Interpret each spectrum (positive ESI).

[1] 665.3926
- 84.081 | 4;
- 87.045 | 8 C4H7O2+;
- 89.060 | 51 C4H9O2+;
- 101.060 | 8 C5H9O2+;
- 127.074 | 4;
- 131.068 | 7;
- 133.085 | 100 C6H13O3+;
- 134.089 | 5;
- 135.091 | 3;
- 145.085 | 11 C7H13O3+;
- 146.094 | 4;
- 171.101 | 4 C9H15O3+;
- 177.113 | 34 C8H17O4+;
- 178.116 | 4;
- 180.102 | 3;
- 209.081 | 3;
- 215.125 | 5;
- 221.136 | 10 C10H21O5+;
- 229.148 | 3;
- 267.156 | 6;
- 419.182 | 4;
- 665.393 | 4 C29H61O16+ precursor
Interpretation: Tentative composition C29H61O16+. Confidence 0.56. Observed at 232 s.
Possible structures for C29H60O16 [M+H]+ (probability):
- OCCOCCOCCOCCOCCOCCOCCOCC(O)COCCOCCOCCOCCOCCOCCO (in silico): 0.05
- OCCOCCOCCOCCOCCOCCOCCOCCOCCOCCOCCOCCOCCOCC(O)CO (in silico): 0.03
- OCCOCCOCCOCCOCCOCCOCCOCOCCOCCOCCOCCOCCOCCOCCO (in silico): 0.03
- something else: 0.89

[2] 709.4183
- 87.043 | 4;
- 89.059 | 46 C4H9O2+;
- 90.063 | 3;
- 101.058 | 7 C5H9O2+;
- 117.091 | 2;
- 131.069 | 7 C6H11O3+;
- 133.085 | 100 C6H13O3+;
- 134.089 | 9;
- 145.085 | 12 C7H13O3+;
- 171.102 | 4;
- 175.096 | 4;
- 177.111 | 42 C8H17O4+;
- 178.114 | 5;
- 180.098 | 3;
- 189.111 | 6 C9H17O4+;
- 215.127 | 4;
- 221.136 | 8 C10H21O5+;
- 233.137 | 4;
- 265.166 | 3;
- 277.163 | 2;
- 283.172 | 2;
- 709.413 | 3
Interpretation: Tentative composition C31H65O17+. Confidence 0.81. Observed at 236 s.

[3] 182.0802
- 77.042 | 7;
- 91.054 | 16 C7H7+ (loss of C2H5NO3);
- 93.069 | 14 C7H9+ (loss of C2H3NO3);
- 95.048 | 10 C6H7O+ (loss of C3H5NO2);
- 96.049 | 5;
- 98.975 | 4;
- 107.048 | 5 C7H7O+ (loss of C2H5NO2);
- 110.096 | 5 C7H12N+ (loss of C2O3);
- 121.089 | 14;
- 122.091 | 6;
- 123.080 | 25;
- 131.002 | 5;
- 136.075 | 100 C8H10NO+ (loss of CH2O2);
- 137.079 | 5;
- 157.015 | 9;
- 176.980 | 11
Interpretation: Likely formula C9H11NO3 ([M+H]+, ion C9H12NO3+). Confidence 0.86. Observed at 236 s.
Possible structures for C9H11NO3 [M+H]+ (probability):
- 3-Hydroxyphenylalanine, NC(Cc1cccc(O)c1)C(=O)O: 0.15
- something else: 0.85

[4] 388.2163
- 89.060 | 93;
- 120.079 | 19;
- 133.084 | 65;
- 173.079 | 14;
- 177.109 | 25;
- 180.103 | 17 C10H14NO2+;
- 205.130 | 44;
- 212.125 | 20;
- 217.104 | 35;
- 221.134 | 12 C17H17+;
- 261.130 | 43 C19H17O+;
- 262.136 | 13;
- 263.079 | 10;
- 273.128 | 12 C20H17O+;
- 287.148 | 16;
- 305.155 | 73 C21H21O2+ (loss of CH9NO3);
- 317.156 | 45 C22H21O2+ (loss of H9NO3);
- 331.173 | 28;
- 349.182 | 100;
- 350.190 | 17;
- 361.182 | 78;
- 362.184 | 15
Interpretation: Tentative composition C22H30NO5+. The call may need more than this one scan. Confidence 0.57. Observed at 240 s.

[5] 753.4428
- 87.044 | 9 C4H7O2+;
- 89.060 | 41 C4H9O2+;
- 99.044 | 4 C5H7O2+;
- 101.060 | 6 C5H9O2+;
- 107.070 | 3;
- 115.089 | 3;
- 127.073 | 3;
- 133.085 | 100 C6H13O3+;
- 134.089 | 9;
- 145.084 | 9 C7H13O3+;
- 171.101 | 4 C9H15O3+;
- 175.094 | 3;
- 177.111 | 52 C8H17O4+;
- 178.114 | 6;
- 180.100 | 7;
- 187.074 | 3;
- 189.113 | 4;
- 215.130 | 4;
- 221.138 | 6 C10H21O5+;
- 229.152 | 3;
- 233.134 | 6 C18H17+;
- 303.167 | 3
Interpretation: Tentative composition C33H69O18+. Confidence 0.58. Observed at 240 s.

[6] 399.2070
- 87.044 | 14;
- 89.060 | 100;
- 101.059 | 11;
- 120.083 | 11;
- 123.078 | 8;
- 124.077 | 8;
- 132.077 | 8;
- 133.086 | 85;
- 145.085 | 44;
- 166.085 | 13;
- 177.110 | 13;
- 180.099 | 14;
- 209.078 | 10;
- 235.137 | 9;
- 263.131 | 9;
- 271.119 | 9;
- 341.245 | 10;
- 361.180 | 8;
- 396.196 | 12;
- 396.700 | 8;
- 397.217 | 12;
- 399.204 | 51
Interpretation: Fragments with one fitting formula: 124.077 C7H10NO+, 89.060 C4H9O2+, 87.044 C4H7O2+. Commonly read as 89.060 (polyethylene glycol unit), though other structures fit. Observed at 242 s.

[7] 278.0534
- 86.097 | 12 C5H12N+;
- 87.054 | 5;
- 93.070 | 6 C7H9+;
- 103.053 | 8;
- 119.072 | 5 C5H11O3+;
- 120.080 | 100;
- 121.084 | 12;
- 123.079 | 9;
- 126.092 | 5 C7H12NO+;
- 152.072 | 5 C8H10NO2+;
- 154.052 | 5;
- 157.015 | 6;
- 159.117 | 6;
- 176.112 | 6;
- 179.083 | 8;
- 179.102 | 7;
- 180.097 | 7;
- 194.119 | 5;
- 204.137 | 8;
- 215.057 | 4;
- 221.111 | 5;
- 223.092 | 6
Interpretation: Likely formula C12H14ClNO3 ([M+Na]+, ion C12H14ClNNaO3+). This ion alone may not settle the call. Confidence 0.86. Observed at 247 s.

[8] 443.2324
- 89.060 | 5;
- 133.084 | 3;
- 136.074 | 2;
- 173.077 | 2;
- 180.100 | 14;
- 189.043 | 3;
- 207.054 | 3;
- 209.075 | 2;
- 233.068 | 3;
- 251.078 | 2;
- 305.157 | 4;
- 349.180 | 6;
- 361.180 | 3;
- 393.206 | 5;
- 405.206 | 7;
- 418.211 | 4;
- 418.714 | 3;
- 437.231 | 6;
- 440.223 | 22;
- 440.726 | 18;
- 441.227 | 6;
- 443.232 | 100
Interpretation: Fragments with one fitting formula: 89.060 C4H9O2+. Commonly read as 89.060 (polyethylene glycol unit), though other structures fit. Observed at 248 s.

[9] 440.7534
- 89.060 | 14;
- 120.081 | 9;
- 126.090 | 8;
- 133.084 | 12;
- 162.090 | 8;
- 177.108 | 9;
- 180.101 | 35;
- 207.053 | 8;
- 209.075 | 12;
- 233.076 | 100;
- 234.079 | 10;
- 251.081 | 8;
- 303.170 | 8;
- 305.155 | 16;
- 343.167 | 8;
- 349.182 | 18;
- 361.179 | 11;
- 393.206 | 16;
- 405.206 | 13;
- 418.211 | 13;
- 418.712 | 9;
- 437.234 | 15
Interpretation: Fragments with one fitting formula: 89.060 C4H9O2+. Observed at 248 s.

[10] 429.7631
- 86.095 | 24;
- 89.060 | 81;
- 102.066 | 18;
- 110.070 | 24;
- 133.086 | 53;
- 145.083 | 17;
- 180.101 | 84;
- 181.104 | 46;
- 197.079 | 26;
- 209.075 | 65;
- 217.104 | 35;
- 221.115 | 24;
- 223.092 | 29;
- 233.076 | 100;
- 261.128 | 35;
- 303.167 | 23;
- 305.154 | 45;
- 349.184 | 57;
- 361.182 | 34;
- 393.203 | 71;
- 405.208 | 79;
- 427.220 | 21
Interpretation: Fragments with one fitting formula: 89.060 C4H9O2+, 86.095 C5H12N+. Commonly read as 89.060 (polyethylene glycol unit), 86.095 (leucine or isoleucine immonium), though other structures fit. Observed at 249 s.

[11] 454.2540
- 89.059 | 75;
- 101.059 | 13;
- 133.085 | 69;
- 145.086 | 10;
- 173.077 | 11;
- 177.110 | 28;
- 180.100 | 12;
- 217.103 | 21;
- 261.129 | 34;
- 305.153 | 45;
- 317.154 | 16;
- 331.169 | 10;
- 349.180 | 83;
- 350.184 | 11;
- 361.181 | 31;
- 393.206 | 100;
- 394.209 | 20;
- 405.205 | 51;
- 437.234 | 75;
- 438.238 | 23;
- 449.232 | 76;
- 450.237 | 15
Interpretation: Fragments with one fitting formula: 89.059 C4H9O2+. Commonly read as 89.059 (polyethylene glycol unit), though other structures fit. Observed at 250 s.

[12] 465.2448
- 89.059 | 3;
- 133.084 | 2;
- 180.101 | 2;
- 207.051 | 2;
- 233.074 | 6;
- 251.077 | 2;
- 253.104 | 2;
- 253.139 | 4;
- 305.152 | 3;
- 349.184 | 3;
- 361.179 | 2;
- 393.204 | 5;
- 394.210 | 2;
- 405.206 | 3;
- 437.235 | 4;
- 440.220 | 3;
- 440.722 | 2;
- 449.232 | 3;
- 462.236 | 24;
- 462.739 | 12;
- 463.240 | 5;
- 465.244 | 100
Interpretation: Tentative composition C23H38NaO8+. The call may need more than this one scan. Observed at 251 s.

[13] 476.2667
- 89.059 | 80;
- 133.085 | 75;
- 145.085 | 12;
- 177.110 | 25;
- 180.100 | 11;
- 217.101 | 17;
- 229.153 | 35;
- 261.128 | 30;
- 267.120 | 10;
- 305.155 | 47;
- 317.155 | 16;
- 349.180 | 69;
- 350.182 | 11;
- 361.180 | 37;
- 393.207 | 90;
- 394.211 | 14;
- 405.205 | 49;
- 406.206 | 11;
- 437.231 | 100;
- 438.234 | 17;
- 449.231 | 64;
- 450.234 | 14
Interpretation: Fragments with one fitting formula: 89.059 C4H9O2+. Commonly read as 89.059 (polyethylene glycol unit), though other structures fit. Observed at 253 s.

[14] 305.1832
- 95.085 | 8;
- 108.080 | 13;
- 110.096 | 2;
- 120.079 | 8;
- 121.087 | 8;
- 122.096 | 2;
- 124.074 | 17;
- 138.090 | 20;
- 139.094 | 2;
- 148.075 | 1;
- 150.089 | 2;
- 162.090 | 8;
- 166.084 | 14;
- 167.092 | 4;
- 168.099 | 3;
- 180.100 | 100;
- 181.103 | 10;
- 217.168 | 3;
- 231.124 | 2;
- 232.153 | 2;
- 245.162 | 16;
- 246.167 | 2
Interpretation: Ion formula C17H25N2O3+; adduct and structure open. Much of the strong signal is not assigned to this ion. Observed at 253 s.

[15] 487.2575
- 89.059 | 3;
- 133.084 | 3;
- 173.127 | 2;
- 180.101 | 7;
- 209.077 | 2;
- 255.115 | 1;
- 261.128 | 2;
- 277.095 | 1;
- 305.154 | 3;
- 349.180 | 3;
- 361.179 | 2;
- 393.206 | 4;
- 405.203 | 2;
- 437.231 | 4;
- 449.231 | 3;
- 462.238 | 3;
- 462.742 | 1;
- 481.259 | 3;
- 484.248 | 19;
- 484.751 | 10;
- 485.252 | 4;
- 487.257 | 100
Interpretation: Fragments with one fitting formula: 89.059 C4H9O2+. Observed at 254 s.

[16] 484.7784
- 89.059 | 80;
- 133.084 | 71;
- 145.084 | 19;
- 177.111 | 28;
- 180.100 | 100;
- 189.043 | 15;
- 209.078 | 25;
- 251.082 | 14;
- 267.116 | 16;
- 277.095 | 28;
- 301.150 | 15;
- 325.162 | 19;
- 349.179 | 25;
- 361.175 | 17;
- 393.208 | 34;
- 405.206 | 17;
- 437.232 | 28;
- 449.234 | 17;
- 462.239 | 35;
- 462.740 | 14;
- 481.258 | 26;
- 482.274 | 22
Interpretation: Fragments with one fitting formula: 89.059 C4H9O2+. Commonly read as 89.059 (polyethylene glycol unit), though other structures fit. Observed at 254 s.

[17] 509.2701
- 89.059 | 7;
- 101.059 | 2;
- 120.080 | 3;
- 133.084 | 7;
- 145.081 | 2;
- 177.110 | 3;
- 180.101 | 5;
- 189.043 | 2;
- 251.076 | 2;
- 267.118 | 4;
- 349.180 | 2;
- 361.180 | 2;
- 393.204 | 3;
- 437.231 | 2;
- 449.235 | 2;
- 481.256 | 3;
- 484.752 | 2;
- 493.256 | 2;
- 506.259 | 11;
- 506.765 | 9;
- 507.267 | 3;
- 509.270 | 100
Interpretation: Fragments with one fitting formula: 89.059 C4H9O2+. Commonly read as 89.059 (polyethylene glycol unit), though other structures fit. Observed at 257 s.

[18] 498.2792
- 89.059 | 68 C4H9O2+;
- 133.084 | 82 C6H13O3+;
- 144.077 | 21;
- 166.086 | 29 C9H12NO2+;
- 177.108 | 22;
- 180.100 | 85;
- 208.094 | 29;
- 209.076 | 21;
- 217.104 | 25;
- 253.135 | 21;
- 261.126 | 22;
- 267.118 | 25;
- 305.155 | 45;
- 349.182 | 54;
- 361.182 | 20;
- 393.208 | 74;
- 405.202 | 38 C19H34O7P+ (loss of C3H11NO2);
- 437.230 | 100 C20H38O8P+ (loss of C2H7NO);
- 449.233 | 40 C21H38O8P+ (loss of CH7NO);
- 481.261 | 54 C22H42O9P+ (loss of NH3);
- 482.269 | 21;
- 493.255 | 36
Interpretation: Tentative composition C22H45NO9P+. The call may need more than this one scan. Confidence 0.57. Observed at 257 s.

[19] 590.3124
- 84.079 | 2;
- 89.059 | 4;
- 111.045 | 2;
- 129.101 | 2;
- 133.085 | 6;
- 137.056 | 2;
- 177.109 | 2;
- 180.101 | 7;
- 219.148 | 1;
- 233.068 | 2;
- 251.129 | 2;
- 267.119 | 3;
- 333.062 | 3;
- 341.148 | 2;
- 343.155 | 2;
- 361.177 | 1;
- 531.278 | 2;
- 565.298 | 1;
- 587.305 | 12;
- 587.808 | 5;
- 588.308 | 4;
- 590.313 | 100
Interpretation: Fragments with one fitting formula: 89.059 C4H9O2+, 84.079 C5H10N+. Commonly read as 89.059 (polyethylene glycol unit), though other structures fit. Observed at 258 s.

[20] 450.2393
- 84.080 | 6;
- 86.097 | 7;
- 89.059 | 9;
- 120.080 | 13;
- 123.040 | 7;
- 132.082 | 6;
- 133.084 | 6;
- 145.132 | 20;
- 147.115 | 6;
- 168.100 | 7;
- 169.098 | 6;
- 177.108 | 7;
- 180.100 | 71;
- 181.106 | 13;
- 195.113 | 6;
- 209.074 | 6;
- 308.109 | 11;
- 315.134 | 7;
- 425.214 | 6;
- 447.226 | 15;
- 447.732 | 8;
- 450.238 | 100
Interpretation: Fragments with one fitting formula: 89.059 C4H9O2+, 86.097 C5H12N+, 84.080 C5H10N+. Observed at 258 s.

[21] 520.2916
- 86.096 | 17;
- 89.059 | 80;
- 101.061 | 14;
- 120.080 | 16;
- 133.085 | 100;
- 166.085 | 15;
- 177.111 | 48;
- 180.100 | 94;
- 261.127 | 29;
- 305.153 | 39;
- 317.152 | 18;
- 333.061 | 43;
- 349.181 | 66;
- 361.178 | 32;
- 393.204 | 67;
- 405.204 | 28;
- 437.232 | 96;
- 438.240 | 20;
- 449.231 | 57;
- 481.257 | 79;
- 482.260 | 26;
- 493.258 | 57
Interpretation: Fragments with one fitting formula: 89.059 C4H9O2+, 86.096 C5H12N+. Commonly read as 89.059 (polyethylene glycol unit), 86.096 (leucine or isoleucine immonium), though other structures fit. Observed at 259 s.

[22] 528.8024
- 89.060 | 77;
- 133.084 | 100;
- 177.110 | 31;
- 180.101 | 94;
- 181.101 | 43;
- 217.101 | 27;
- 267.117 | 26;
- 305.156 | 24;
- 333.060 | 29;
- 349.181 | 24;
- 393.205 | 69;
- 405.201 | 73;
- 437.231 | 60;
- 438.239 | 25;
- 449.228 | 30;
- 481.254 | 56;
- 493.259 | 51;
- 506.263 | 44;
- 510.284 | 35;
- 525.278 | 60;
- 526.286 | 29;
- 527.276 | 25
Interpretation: Fragments with one fitting formula: 89.060 C4H9O2+. Commonly read as 89.060 (polyethylene glycol unit), though other structures fit. Observed at 260 s.

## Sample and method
Source: Homo sapiens
MS platform: maXis
Extract: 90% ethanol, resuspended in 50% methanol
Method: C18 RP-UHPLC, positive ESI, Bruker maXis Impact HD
Material: feces (swab extract)
Dataset: feeding study
Repository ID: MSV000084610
